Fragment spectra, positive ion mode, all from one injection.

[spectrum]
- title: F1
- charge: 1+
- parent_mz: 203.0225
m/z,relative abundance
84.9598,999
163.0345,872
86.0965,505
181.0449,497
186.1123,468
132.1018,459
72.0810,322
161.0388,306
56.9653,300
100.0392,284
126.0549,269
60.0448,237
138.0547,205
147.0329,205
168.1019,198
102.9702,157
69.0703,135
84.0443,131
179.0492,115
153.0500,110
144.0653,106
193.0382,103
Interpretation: Precursor loses C6H10O4 to 56.9653. Fragments with one fitting formula: 100.0392 C4H6NO2+, 84.0443 C4H6NO+, 60.0448 C2H6NO+. No confident formula. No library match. Retention 46 s.

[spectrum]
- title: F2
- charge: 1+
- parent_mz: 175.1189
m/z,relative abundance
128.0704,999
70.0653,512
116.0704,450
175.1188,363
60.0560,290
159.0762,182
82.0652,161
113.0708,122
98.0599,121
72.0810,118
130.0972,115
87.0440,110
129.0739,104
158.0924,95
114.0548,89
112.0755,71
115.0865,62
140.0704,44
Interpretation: Precursor loses CH3NO to 130.0972. Composition C6H15N4O2+; not identified further. Class: Carboxylic acids and derivatives. Retention 19 s.

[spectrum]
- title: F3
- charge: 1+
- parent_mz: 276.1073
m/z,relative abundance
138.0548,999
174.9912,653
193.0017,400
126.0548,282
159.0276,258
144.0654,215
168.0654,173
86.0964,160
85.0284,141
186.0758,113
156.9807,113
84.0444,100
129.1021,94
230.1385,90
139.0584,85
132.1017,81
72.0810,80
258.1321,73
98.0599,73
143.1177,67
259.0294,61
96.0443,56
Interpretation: Precursor loses C5H8O4 to 144.0654. [M+H-H2O]+ of C11H19NO8; best candidate, uncertain: N-Acetylmuramic Acid, CC(=O)NC1C(O)OC(CO)C(O)C1OC(C)C(=O)O. Class: Organooxygen compounds. Retention 24 s.
Possible structures (probability): N-Acetylmuramic Acid, CC(=O)NC1C(O)OC(CO)C(O)C1OC(C)C(=O)O as [M+H-H2O]+: 0.67; CC(O)=NC1C2OCC(O2)C(O)C1OC(C)C(=O)O as [M+H]+: 0.17; something else: 0.16

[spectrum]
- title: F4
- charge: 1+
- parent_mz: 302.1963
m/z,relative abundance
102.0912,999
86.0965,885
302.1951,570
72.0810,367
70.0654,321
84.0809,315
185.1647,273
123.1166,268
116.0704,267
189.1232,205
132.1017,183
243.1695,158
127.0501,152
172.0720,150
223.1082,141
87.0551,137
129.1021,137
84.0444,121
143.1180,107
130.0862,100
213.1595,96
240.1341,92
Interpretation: [M+H]+ of C15H27NO5; best candidate, uncertain: CC1(C)CC(OC(=O)CCC(=O)O)CC(C)(C)N1CCO. A better scan would help confirm this. Retention 41 s.
Possible structures for C15H27NO5 [M+H]+ (probability): CC1(C)CC(OC(=O)CCC(=O)O)CC(C)(C)N1CCO: 0.52; CC1(C)CC(O)CC(C)(C)N1CCOC(=O)CCC(=O)O: 0.04; CCON1C(C)(C)CC(OC(=O)CCC(=O)O)CC1(C)C: 0.03; CC(O)N1C(C)(C)CC(OC(=O)CCC(=O)O)CC1(C)C: 0.03; something else: 0.38

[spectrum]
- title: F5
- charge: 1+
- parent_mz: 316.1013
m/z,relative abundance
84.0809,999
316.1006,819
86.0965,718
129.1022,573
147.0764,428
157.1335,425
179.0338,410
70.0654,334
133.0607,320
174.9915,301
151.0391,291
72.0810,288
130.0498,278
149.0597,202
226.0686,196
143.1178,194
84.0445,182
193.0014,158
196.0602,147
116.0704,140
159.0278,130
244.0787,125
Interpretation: Best ion formula, uncertain: C11H19NNaO8+. This ion alone may not settle the call. Retention 25 s.

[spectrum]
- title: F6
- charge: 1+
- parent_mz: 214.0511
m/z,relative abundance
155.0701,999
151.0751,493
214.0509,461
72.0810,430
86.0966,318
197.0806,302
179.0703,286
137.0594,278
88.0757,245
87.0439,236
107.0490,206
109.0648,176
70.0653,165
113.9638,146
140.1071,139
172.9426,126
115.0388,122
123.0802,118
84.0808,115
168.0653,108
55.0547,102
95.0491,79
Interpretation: Fragments with one fitting formula: 115.0388 C5H7O3+. No confident formula. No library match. Retention 45 s.

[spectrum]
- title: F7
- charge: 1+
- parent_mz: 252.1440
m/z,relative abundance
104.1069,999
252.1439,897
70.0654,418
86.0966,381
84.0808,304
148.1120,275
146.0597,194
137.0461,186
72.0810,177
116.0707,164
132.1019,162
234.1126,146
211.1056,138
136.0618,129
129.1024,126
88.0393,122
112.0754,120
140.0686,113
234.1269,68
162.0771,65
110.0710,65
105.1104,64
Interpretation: Precursor loses C6H12O6 to 72.0810. Fragments with one fitting formula: 104.1069 C5H14NO+, 86.0966 C5H12N+, 70.0654 C4H8N+. Often a marker: 104.1069 (choline), 86.0966 (leucine or isoleucine immonium), 70.0654 (proline immonium); isomers are possible. Candidate ion formulas, none certain: C10H22NO6+ 0.26. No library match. Retention 40 s.

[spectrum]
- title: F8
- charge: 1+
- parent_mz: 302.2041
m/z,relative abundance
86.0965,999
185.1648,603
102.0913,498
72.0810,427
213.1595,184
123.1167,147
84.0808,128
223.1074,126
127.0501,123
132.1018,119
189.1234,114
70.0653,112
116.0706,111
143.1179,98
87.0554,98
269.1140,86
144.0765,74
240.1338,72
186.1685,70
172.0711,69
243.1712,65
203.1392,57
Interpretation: Fragments with one fitting formula: 86.0965 C5H12N+, 84.0808 C5H10N+, 72.0810 C4H10N+. Often a marker: 86.0965 (leucine or isoleucine immonium); isomers are possible. No confident formula. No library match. Retention 44 s.

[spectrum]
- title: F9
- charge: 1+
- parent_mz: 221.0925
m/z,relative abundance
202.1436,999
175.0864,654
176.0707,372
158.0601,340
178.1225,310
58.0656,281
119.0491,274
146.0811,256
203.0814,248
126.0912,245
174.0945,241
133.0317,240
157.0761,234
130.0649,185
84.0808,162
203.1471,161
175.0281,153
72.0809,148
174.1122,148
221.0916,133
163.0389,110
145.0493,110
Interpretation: Precursor loses H2O to 203.0814, CH3NO to 176.0707, CH2O2 to 175.0864, CH2O2 + H2O to 157.0761. Composition C11H13N2O3+; not identified further. A better scan would help confirm this. Retention 27 s.

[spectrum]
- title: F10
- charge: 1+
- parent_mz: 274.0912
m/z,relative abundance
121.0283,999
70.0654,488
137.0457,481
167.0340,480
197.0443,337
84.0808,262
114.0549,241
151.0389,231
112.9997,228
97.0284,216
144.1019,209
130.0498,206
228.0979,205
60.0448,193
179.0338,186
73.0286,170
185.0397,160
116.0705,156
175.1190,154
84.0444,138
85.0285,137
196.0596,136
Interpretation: Best ion formula, uncertain: C11H16NO7+. A better scan would help confirm this. Retention 20 s.
Possible structures for C11H17NO8 [M+H-H2O]+ (probability): 5-N-Acetyl-2-deoxy-2,3-didehydro-neuraminic acid, CC(=O)NC1C(O)C=C(C(=O)O)OC1C(O)C(O)CO: 0.34; something else: 0.66

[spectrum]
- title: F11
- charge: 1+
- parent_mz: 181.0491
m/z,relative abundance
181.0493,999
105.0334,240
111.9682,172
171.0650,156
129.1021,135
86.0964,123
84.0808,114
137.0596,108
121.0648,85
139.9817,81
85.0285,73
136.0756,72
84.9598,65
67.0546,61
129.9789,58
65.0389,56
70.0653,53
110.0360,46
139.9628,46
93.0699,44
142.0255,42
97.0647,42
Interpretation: Precursor loses CO2 to 137.0596. Fragments with one fitting formula: 85.0285 C4H5O2+, 67.0546 C5H7+, 65.0389 C5H5+. No confident formula. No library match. Retention 40 s.

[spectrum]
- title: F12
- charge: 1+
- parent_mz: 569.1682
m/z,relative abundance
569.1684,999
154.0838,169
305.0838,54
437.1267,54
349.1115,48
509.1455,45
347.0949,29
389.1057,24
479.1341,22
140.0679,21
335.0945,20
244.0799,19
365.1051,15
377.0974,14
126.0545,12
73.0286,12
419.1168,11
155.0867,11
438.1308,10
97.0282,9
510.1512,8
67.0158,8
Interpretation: Precursor loses C2H4O2 to 509.1455, C5H8O4 to 437.1267, C6H12O6 to 389.1057. Fragments: 509.1455 C18H30NaO15+, 479.1341 C17H28NaO14+, 389.1057 C14H22NaO11+, 365.1051 C12H22NaO11+, 335.0945 C11H20NaO10+, 305.0838 C10H18NaO9+. C20H34NaO17+; most likely C20H34O17 as [M+Na]+. No structure assigned. Retention 18 s.
Possible structures for C20H34O17 [M+Na]+ (probability): arabinotetraose, OCC1OC(OCC2OC(OCC3OC(OCC4OC(O)C(O)C4O)C(O)C3O)C(O)C2O)C(O)C1O: 0.15; beta-Araf-(1->2)-Araf-(1->5)-Araf-(1->5)-Araf, OCC1OC(OC2C(OCC3OC(OCC4OC(O)C(O)C4O)C(O)C3O)OC(CO)C2O)C(O)C1O: 0.04; something else: 0.81

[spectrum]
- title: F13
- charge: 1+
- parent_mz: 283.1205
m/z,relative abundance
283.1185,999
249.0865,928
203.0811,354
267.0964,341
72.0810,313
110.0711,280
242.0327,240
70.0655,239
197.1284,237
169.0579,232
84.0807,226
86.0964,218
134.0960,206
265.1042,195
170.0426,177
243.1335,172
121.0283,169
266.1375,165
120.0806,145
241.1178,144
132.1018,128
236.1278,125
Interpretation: Fragments with one fitting formula: 84.0807 C5H10N+, 72.0810 C4H10N+, 70.0655 C4H8N+. Often a marker: 84.0807 (lysine or pipecolate immonium), 70.0655 (proline immonium); isomers are possible. No confident formula. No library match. Retention 41 s.

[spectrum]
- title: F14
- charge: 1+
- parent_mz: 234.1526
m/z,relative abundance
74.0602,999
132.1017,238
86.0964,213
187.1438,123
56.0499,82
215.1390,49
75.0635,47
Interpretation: [M+H]+ of C10H20N2O4; a weak lead is Ile-Thr, CCC(C)C(N)C(=O)NC(C(=O)O)C(C)O or something close to it. Class: Carboxylic acids and derivatives. The selected precursor is its M+1 isotope peak. Retention 42 s.

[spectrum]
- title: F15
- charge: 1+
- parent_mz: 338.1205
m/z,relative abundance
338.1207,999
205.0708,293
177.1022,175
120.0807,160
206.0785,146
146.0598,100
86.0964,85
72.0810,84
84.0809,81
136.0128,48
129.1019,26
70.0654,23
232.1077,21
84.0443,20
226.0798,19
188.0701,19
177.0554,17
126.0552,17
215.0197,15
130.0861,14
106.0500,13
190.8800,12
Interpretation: Precursor loses C5H8O4 to 206.0785. Fragments with one fitting formula: 120.0807 C8H10N+, 86.0964 C5H12N+, 72.0810 C4H10N+. Often a marker: 120.0807 (phenylalanine immonium), 86.0964 (leucine or isoleucine immonium); isomers are possible. No confident formula. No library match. Retention 44 s.

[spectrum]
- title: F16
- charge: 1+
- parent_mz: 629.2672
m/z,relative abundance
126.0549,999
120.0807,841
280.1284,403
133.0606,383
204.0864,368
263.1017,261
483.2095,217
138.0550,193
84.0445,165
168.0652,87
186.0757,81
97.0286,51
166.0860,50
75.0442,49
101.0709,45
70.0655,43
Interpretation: Precursor loses C6H10O4 to 483.2095. Fragments with one fitting formula: 138.0550 C7H8NO2+, 120.0807 C8H10N+, 84.0445 C4H6NO+. Often a marker: 120.0807 (phenylalanine immonium), 84.0445 (glutamate or glutamine fragment); isomers are possible. No confident formula. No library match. Retention 29 s.

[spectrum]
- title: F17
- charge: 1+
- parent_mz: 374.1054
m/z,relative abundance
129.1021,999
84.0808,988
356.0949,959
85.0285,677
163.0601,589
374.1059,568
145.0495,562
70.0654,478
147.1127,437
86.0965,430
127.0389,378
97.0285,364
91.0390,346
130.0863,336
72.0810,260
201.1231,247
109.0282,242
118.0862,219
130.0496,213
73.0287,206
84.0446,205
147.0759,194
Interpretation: Precursor loses H2O to 356.0949. C13H21NNaO10+; most likely C13H21NO10 as [M+Na]+. No structure assigned. This ion alone may not settle the call. Retention 20 s.

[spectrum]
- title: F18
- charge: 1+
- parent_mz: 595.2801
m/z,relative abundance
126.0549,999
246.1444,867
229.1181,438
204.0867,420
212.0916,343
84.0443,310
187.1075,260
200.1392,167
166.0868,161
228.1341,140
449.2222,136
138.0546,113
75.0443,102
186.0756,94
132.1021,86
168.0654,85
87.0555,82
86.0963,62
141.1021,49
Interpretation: Precursor loses C6H10O4 to 449.2222. C24H43N4O13+; most likely C24H42N4O13 as [M+H]+. No structure assigned. Retention 37 s.

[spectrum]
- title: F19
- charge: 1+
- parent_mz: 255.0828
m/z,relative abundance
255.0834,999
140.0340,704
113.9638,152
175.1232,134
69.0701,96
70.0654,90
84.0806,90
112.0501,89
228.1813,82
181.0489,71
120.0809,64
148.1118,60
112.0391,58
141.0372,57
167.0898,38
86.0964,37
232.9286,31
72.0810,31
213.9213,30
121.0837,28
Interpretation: Fragments with one fitting formula: 112.0501 C4H6N3O+, 69.0701 C5H9+. No confident formula. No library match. Retention 45 s.

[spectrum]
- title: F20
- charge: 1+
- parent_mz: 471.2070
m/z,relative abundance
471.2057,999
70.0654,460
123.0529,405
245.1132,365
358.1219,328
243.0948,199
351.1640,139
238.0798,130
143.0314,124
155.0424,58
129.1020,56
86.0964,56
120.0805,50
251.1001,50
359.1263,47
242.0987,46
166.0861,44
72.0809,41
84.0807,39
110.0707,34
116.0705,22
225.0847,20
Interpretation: Assigned ions: 358.1219 C12H21N3NaO8+, 243.0948 C8H16N2NaO5+, 123.0529 C4H8N2NaO+, 70.0654 C4H8N+. Best ion formula, uncertain: C18H32N4NaO9+. Retention 35 s.

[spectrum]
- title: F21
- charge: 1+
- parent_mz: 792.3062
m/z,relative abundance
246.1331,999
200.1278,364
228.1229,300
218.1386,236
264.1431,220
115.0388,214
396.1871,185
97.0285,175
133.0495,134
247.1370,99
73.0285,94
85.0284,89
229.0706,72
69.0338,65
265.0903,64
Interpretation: Best ion formula, uncertain: C31H54NO22+. Retention 30 s.

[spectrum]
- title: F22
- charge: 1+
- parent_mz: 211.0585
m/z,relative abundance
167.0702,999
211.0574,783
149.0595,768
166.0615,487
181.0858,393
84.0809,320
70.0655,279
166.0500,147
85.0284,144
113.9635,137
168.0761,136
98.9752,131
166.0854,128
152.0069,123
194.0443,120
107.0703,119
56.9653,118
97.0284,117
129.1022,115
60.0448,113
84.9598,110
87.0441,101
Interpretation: Fragments with one fitting formula: 107.0703 C4H11O3+, 85.0284 C4H5O2+, 60.0448 C2H6NO+. No confident formula. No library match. Retention 46 s.

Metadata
Source: Mus musculus
Instrument: Q Exactive
Run details: method: C18 UHPLC, Q Exactive, positive mode; material: feces; strain: C57BL/6N
Project: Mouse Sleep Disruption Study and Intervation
